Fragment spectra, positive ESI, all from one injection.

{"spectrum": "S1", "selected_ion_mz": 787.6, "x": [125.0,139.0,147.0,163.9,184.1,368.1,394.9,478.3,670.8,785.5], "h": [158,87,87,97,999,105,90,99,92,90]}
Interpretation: A weak lead: PC O-36:3, C44H84NO7P, [M+NH4]+. It comes off at 8.5 min.

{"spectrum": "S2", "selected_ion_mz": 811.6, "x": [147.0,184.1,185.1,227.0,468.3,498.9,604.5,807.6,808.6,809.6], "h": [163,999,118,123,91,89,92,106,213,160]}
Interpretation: A weak lead: PC O-38:5, C46H84NO7P, [M+NH4]+. It comes off at 10.3 min.

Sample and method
Organism listed for the study: Homo sapiens
Mass spectrometer: maXis
Preparation in this study: Samples extracted with ethyl acetate or methanol; analysed by LC-MS/MS on a maXis qTOF instrument.
Clinical group: cystic fibrosis
Extract: methanol
Project: Lung cysticFibrosis tandemMS
